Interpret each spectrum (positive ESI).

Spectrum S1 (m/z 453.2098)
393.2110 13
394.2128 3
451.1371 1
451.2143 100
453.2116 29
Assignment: The ion is C18H38KO10+. This ion alone may not settle the call. Some main peaks are unassigned, so the spectrum may be mixed. Retention 2.6 min.

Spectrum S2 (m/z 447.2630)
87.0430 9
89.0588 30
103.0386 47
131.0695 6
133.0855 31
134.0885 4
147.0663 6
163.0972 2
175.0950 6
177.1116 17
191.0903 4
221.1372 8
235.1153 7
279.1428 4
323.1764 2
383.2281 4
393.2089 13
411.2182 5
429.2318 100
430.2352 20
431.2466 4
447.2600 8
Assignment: Low-mass fragments fit 103.0386 C4H7O3+, 89.0588 C4H9O2+, 87.0430 C4H7O2+. Often a marker: 89.0588 (polyethylene glycol unit); isomers are possible. Retention 2.6 min.

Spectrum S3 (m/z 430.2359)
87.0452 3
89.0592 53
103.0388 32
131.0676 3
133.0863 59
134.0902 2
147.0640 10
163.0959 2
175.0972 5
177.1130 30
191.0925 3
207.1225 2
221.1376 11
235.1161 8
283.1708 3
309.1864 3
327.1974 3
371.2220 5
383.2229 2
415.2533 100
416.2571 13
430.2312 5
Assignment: Low-mass fragments fit 133.0863 C6H13O3+, 103.0388 C4H7O3+, 89.0592 C4H9O2+. Often a marker: 133.0863 (polyethylene glycol unit), 89.0592 (polyethylene glycol unit); isomers are possible. Retention 2.6 min.

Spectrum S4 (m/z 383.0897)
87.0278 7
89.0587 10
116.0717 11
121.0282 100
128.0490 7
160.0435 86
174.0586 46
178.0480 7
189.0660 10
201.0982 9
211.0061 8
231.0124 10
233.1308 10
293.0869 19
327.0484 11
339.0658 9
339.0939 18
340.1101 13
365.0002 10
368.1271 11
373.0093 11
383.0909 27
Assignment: Low-mass fragments fit 128.0490 C9H6N+, 89.0587 C4H9O2+. Retention 2.7 min.

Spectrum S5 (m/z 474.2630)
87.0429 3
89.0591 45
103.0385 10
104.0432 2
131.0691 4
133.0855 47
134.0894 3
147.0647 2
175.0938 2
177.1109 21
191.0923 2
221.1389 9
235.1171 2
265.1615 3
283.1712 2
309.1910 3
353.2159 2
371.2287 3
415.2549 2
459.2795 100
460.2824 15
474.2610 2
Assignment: Low-mass fragments fit 103.0385 C4H7O3+, 89.0591 C4H9O2+. Often a marker: 89.0591 (polyethylene glycol unit); isomers are possible. Retention 2.7 min.

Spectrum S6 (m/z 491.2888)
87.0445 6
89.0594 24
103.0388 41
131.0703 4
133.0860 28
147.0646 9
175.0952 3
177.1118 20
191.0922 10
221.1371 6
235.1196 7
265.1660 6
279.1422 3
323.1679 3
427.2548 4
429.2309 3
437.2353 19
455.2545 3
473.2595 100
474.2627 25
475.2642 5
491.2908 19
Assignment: Best ion formula, uncertain: C28H44O5P+. The call may need more than this one scan. Retention 2.7 min.

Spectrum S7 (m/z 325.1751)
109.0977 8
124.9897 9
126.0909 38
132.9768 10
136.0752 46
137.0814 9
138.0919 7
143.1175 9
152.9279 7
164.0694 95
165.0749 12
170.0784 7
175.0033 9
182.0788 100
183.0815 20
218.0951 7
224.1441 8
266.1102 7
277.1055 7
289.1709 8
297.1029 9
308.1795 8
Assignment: Best ion formula, uncertain: C16H25N2O5+. A better scan would help confirm this. (p = 0.67). Retention 2.8 min.
Assigned peaks: m/z 164.0694 C9H10NO2+; m/z 143.1175 C7H15N2O+; m/z 138.0919 C8H12NO+; m/z 136.0752 C8H10NO+; m/z 126.0909 C7H12NO+

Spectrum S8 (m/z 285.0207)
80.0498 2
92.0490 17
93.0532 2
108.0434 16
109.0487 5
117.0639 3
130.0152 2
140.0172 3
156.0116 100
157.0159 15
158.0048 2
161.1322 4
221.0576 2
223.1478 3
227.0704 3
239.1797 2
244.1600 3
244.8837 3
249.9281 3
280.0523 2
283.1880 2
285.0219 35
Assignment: Likely Sulfachloropyridazine, Nc1ccc(S(=O)(=O)Nc2ccc(Cl)nn2)cc1 (C10H9ClN4O2S, [M+H]+). Likely class: Benzene and substituted derivatives. (p = 0.89). Retention 2.8 min.
Ranked candidates for C10H9ClN4O2S [M+H]+: 89% Sulfachloropyridazine, Nc1ccc(S(=O)(=O)Nc2ccc(Cl)nn2)cc1; 4% Sulfaclozine, Nc1ccc(S(=O)(=O)Nc2cncc(Cl)n2)cc1; 7% none of these
Assigned peaks: m/z 285.0219 C10H10ClN4O2S+ precursor; m/z 156.0116 C6H6NO2S+; m/z 108.0434 C6H6NO+; m/z 92.0490 C6H6N+

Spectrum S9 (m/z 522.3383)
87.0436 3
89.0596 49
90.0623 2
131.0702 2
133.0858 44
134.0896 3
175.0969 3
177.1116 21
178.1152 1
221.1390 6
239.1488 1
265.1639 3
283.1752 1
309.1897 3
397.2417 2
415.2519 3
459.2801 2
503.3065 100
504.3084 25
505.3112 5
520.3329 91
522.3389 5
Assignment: Low-mass fragments fit 133.0858 C6H13O3+, 89.0596 C4H9O2+. Often a marker: 133.0858 (polyethylene glycol unit), 89.0596 (polyethylene glycol unit); isomers are possible. Retention 2.8 min.

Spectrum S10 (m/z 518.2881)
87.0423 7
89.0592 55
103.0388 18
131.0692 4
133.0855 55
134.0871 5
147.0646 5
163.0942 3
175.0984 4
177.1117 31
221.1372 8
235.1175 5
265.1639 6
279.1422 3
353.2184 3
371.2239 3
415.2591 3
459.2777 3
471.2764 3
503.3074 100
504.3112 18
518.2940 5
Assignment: Low-mass fragments fit 103.0388 C4H7O3+, 89.0592 C4H9O2+. Often a marker: 89.0592 (polyethylene glycol unit); isomers are possible. Retention 2.8 min.

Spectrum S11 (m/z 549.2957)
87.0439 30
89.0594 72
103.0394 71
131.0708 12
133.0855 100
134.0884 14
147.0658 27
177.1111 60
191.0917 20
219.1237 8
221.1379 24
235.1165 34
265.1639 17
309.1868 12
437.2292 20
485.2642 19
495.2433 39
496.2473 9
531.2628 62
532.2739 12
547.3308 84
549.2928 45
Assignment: Low-mass fragments fit 131.0708 C6H11O3+, 103.0394 C4H7O3+, 89.0594 C4H9O2+, 87.0439 C4H7O2+. Often a marker: 89.0594 (polyethylene glycol unit); isomers are possible. Retention 2.9 min.

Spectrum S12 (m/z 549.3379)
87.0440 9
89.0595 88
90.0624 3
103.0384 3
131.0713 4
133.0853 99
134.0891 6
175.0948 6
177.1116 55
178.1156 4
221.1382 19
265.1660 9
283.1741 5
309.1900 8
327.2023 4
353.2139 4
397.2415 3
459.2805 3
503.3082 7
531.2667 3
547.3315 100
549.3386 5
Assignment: Low-mass fragments fit 89.0595 C4H9O2+, 87.0440 C4H7O2+. Often a marker: 89.0595 (polyethylene glycol unit); isomers are possible. Retention 2.9 min.

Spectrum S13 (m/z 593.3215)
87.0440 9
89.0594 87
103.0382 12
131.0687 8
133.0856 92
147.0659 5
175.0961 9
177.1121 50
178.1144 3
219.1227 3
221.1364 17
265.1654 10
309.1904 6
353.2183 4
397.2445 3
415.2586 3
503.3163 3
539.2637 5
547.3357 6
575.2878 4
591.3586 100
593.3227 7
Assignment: Low-mass fragments fit 103.0382 C4H7O3+, 89.0594 C4H9O2+, 87.0440 C4H7O2+. Often a marker: 89.0594 (polyethylene glycol unit); isomers are possible. Retention 2.9 min.

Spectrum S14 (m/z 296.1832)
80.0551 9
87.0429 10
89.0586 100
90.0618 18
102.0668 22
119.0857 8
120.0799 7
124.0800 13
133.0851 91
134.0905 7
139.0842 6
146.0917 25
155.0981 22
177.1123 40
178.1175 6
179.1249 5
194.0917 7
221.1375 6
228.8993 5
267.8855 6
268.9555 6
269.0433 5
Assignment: Low-mass fragments fit 146.0917 C5H12N3O2+, 120.0799 C8H10N+, 89.0586 C4H9O2+, 87.0429 C4H7O2+. Often a marker: 89.0586 (polyethylene glycol unit); isomers are possible. Retention 3.0 min.

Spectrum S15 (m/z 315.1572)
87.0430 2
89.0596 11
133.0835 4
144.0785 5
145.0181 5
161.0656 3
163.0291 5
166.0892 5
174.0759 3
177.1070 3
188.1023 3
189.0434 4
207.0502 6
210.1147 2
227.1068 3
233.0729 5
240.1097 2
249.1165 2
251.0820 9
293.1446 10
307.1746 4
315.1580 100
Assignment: Best ion formula, uncertain: C19H23O4+. A better scan would help confirm this. Retention 3.0 min.

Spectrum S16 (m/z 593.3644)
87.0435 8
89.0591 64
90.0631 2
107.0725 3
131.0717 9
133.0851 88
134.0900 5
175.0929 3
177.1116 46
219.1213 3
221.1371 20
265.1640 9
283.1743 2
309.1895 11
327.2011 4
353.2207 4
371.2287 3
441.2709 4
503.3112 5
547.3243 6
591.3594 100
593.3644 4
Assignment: Low-mass fragments fit 89.0591 C4H9O2+, 87.0435 C4H7O2+. Often a marker: 89.0591 (polyethylene glycol unit); isomers are possible. Retention 3.0 min.

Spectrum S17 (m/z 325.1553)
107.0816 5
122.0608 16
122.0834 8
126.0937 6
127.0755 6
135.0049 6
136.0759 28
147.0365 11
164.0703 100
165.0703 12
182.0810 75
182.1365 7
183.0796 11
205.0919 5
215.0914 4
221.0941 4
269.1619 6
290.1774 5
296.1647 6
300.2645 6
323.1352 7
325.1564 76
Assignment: Ion C19H21N2O3+, likely [M+H]+ of C19H20N2O3; structure open. A better scan would help confirm this. (p = 0.72). Retention 3.0 min.
Assigned peaks: m/z 325.1564 C19H21N2O3+ precursor; m/z 183.0796 C13H11O+; m/z 182.0810 C9H12NO3+; m/z 165.0703 C13H9+; m/z 164.0703 C9H10NO2+; m/z 136.0759 C8H10NO+; m/z 127.0755 C7H11O2+; m/z 122.0608 C7H8NO+; m/z 107.0816 C3H11N2O2+

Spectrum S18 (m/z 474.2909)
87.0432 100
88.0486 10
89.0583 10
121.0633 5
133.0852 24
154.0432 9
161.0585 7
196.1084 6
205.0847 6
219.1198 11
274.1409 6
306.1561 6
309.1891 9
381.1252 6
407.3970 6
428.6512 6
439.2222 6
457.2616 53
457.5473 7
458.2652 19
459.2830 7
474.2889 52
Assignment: Ion C20H44NO11+, likely [M+NH4]+ of C20H40O11; structure open. A better scan would help confirm this. (p = 0.89). Retention 3.0 min.
Ranked candidates for C20H40O11 [M+NH4]+: 18% CC(=O)OCCOCCOCCOCCOCCOCCOCCOCCOCCO (in silico); 82% none of these
Assigned peaks: m/z 474.2889 C20H44NO11+ precursor; m/z 457.2616 C20H41O11+; m/z 309.1891 C14H29O7+; m/z 205.0847 C12H13O3+; m/z 161.0585 C10H9O2+; m/z 133.0852 C6H13O3+; m/z 87.0432 C4H7O2+

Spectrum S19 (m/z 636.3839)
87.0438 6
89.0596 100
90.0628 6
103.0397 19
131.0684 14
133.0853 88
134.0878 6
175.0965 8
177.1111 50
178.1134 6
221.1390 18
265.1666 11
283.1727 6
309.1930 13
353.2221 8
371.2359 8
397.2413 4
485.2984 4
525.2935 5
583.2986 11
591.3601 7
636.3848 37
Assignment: Low-mass fragments fit 103.0397 C4H7O3+, 89.0596 C4H9O2+, 87.0438 C4H7O2+. Often a marker: 89.0596 (polyethylene glycol unit); isomers are possible. Retention 3.0 min.

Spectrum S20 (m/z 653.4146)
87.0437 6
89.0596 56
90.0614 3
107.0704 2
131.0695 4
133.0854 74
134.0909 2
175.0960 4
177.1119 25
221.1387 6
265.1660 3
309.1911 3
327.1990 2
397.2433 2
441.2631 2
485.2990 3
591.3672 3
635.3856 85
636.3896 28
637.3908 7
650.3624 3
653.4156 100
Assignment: Low-mass fragments fit 89.0596 C4H9O2+, 87.0437 C4H7O2+. Often a marker: 89.0596 (polyethylene glycol unit); isomers are possible. Retention 3.0 min.

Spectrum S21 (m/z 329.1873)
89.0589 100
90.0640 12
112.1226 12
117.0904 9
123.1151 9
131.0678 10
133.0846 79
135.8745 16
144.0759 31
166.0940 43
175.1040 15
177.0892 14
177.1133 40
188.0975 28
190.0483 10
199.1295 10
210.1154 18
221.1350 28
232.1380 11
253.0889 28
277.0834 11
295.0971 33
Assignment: Low-mass fragments fit 89.0589 C4H9O2+. Often a marker: 89.0589 (polyethylene glycol unit); isomers are possible. Retention 3.0 min.

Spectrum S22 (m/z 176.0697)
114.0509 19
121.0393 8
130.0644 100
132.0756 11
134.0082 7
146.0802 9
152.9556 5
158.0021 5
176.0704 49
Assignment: Ion C10H10NO2+, likely [M+H]+ of C10H9NO2; structure open. (p = 0.74). Retention 3.1 min.
Ranked candidates for C10H9NO2 [M+H]+: 36% Indole-3-acetic acid, O=C(O)Cc1c[nH]c2ccccc12; 64% none of these
Assigned peaks: m/z 176.0704 C10H10NO2+ precursor; m/z 130.0644 C9H8N+

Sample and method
Source: Homo sapiens
Acquired on: maXis impact HD
Study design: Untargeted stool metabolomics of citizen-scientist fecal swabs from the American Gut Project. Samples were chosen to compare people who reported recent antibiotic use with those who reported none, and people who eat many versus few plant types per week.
Material: stool (fecal swab)
Method: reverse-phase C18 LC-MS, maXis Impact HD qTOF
Extract: 90% ethanol-water
Data set: American Gut Phase 1 - Metabolomics
Repository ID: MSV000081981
